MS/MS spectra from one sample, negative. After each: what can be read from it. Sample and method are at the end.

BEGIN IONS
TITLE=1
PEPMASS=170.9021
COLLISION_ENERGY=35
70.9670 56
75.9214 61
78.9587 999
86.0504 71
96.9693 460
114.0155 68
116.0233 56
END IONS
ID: Likely inorganic or metal-containing ion. The spectrum may be mixed. RT = 398 s

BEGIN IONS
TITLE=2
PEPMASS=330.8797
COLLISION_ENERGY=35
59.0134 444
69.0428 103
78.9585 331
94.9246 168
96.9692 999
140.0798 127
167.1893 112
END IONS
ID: Likely inorganic or metal-containing ion. RT = 396 s

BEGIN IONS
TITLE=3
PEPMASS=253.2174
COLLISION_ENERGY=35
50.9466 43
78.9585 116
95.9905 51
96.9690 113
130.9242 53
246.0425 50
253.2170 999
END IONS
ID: Ion formula probably C16H29O2-. RT = 397 s

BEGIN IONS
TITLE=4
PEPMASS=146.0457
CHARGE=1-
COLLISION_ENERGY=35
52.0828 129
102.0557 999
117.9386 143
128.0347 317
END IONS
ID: Neutral losses: H2O to 128.0347, CO2 to 102.0557. Tentatively glutamic acid, NC(CCC(=O)O)C(=O)O or a related isomer (C5H9NO4, [M-H]-). Class: Carboxylic acids and derivatives. RT = 394 s.
Chance of each structure for C5H9NO4 [M-H]-: 32% glutamic acid, NC(CCC(=O)O)C(=O)O; 68% none of these

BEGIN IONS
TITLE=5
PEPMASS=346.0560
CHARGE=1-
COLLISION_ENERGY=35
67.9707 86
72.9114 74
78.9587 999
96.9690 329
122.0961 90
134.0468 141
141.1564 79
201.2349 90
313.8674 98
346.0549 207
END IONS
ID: [M-H]- of C10H14N5O7P, probably adenosine 5'-monophosphate, Nc1ncnc2c1ncn2C1OC(COP(=O)(O)O)C(O)C1O. Class: Purine nucleotides. RT = 395 s.
Chance of each structure for C10H14N5O7P [M-H]-: 83% adenosine 5'-monophosphate, Nc1ncnc2c1ncn2C1OC(COP(=O)(O)O)C(O)C1O; 17% none of these

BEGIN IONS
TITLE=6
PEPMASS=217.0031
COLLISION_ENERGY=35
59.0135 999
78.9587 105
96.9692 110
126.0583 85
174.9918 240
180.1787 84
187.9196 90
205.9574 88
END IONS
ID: Likely inorganic or metal-containing ion. A better scan would help confirm this. RT = 398 s

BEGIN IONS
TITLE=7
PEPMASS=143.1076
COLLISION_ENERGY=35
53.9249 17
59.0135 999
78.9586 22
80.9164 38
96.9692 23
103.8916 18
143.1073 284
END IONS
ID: Ion C8H15O2-, likely [M-H]- of C8H16O2; structure open. RT = 399 s.
Chance of each structure for C8H16O2 [M-H]-: 9% octanoate, CCCCCCCC(=O)O; 6% Hexyl acetate, CCCCCCOC(C)=O; 3% 3,3-dimethylhexanoic acid, CCCC(C)(C)CC(=O)O; 3% oct-4-ene-1,2-diol, CCCC=CCC(O)CO; 3% 3,5-dimethylhexanoic acid, CC(C)CC(C)CC(=O)O; 76% none of these

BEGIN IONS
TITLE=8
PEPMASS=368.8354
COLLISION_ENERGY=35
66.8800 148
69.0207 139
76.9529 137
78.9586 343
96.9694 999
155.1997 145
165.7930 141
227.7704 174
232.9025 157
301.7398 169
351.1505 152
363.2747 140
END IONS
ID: Likely inorganic or metal-containing ion. RT = 393 s

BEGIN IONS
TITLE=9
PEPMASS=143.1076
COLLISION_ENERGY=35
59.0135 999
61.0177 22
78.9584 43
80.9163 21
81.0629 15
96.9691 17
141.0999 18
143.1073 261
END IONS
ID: Ion C8H15O2-, likely [M-H]- of C8H16O2; structure open. RT = 394 s.
Chance of each structure for C8H16O2 [M-H]-: 9% octanoate, CCCCCCCC(=O)O; 6% Hexyl acetate, CCCCCCOC(C)=O; 3% 3,3-dimethylhexanoic acid, CCCC(C)(C)CC(=O)O; 3% oct-4-ene-1,2-diol, CCCC=CCC(O)CO; 3% 3,5-dimethylhexanoic acid, CC(C)CC(C)CC(=O)O; 76% none of these

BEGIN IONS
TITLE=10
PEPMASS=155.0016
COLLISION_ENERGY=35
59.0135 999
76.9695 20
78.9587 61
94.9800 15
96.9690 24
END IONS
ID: Ion formula probably C3H7O5S-. This spectrum alone may not be enough to confirm it. RT = 399 s.
Chance of each structure for C3H8O5S [M-H]-: 45% LLQ, O=S(=O)(O)CC(O)CO; 3% 2,2-dihydroxypropane-1-sulfonic acid, CC(O)(O)CS(=O)(=O)O; 52% none of these

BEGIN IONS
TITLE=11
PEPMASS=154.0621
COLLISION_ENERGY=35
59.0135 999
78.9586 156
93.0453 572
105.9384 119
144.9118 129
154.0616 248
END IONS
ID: [M-H]- of C6H9N3O2, probably histidine, NC(Cc1c[nH]cn1)C(=O)O. Class: Carboxylic acids and derivatives. A better scan would help confirm this. RT = 397 s.
Chance of each structure for C6H9N3O2 [M-H]-: 85% histidine, NC(Cc1c[nH]cn1)C(=O)O; 15% none of these

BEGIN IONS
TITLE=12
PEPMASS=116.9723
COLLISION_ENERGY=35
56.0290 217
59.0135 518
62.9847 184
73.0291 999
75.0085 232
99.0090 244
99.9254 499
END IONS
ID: Formula: undetermined. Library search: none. The spectrum may be mixed. RT = 399 s

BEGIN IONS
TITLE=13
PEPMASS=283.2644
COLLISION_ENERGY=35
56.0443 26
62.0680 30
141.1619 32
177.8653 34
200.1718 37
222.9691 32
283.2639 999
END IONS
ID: Ion formula probably C18H35O2-. RT = 396 s

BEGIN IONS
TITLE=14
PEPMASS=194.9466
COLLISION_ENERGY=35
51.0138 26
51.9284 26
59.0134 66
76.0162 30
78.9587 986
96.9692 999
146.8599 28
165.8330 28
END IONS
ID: Neutral losses: H3PO4 to 96.9692. Likely salt cluster ion: C2H5O6PK-. RT = 396 s

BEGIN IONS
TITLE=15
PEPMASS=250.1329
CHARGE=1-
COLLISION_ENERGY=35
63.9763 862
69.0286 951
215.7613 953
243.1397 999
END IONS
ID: Ion formula probably C10H21ClN3O2-. This ion alone may not settle the call. Much of the strong signal is not assigned to this ion. RT = 399 s

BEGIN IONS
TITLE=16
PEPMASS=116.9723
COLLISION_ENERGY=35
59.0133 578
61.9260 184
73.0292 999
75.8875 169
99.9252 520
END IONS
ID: Formula: undetermined. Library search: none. The spectrum may be mixed. RT = 394 s

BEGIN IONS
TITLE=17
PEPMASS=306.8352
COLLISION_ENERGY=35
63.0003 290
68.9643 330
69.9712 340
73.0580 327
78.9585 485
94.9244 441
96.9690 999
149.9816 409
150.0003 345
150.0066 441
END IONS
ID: Likely inorganic or metal-containing ion. RT = 397 s

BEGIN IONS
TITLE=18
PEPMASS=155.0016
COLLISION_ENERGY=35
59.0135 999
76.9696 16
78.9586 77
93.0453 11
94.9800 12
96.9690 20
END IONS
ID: Ion formula probably C3H7O5S-. This spectrum alone may not be enough to confirm it. RT = 394 s.
Chance of each structure for C3H8O5S [M-H]-: 45% LLQ, O=S(=O)(O)CC(O)CO; 3% 2,2-dihydroxypropane-1-sulfonic acid, CC(O)(O)CS(=O)(=O)O; 52% none of these

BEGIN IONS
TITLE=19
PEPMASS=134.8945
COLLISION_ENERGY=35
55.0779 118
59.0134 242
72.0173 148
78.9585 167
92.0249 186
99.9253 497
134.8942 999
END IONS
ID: Likely inorganic or metal-containing ion. A better scan would help confirm this. The spectrum may be mixed. RT = 396 s

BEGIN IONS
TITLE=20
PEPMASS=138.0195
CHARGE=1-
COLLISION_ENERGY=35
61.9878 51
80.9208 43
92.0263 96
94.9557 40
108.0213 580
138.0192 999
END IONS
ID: Ion C6H4NO3-, likely [M-H]- of C6H5NO3; structure open. RT = 395 s

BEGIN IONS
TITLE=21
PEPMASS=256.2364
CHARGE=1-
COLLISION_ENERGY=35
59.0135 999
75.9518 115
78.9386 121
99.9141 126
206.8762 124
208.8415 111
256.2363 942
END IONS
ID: Ion C16H31O2-, likely [M-H]- of C16H32O2; structure open. The selected precursor is its M+1 isotope peak. RT = 396 s

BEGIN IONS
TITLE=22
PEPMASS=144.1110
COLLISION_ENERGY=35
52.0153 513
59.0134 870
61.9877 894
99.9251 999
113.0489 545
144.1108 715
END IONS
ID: Ion formula probably C8H15O2-. The selected precursor is its M+1 isotope peak. RT = 398 s

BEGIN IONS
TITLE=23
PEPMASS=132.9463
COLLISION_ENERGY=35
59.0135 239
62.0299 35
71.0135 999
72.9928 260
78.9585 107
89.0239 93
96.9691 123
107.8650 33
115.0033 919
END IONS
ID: Likely inorganic or metal-containing ion. A better scan would help confirm this. The spectrum may be mixed. RT = 397 s

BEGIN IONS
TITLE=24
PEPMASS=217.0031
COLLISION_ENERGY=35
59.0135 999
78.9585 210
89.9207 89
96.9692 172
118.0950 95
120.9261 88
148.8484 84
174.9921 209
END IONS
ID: Likely inorganic or metal-containing ion. A better scan would help confirm this. RT = 393 s

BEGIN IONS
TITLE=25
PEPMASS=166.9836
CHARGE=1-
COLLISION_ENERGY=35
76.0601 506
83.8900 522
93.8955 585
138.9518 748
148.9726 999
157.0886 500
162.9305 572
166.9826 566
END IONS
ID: Likely inorganic or metal-containing ion. RT = 398 s

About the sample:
Organism: Vibrio cholerae
MS platform: Thermo Fusion Orbitrap
Strain: N16961 background
Material: bacterial cells
Method: hilic neg
This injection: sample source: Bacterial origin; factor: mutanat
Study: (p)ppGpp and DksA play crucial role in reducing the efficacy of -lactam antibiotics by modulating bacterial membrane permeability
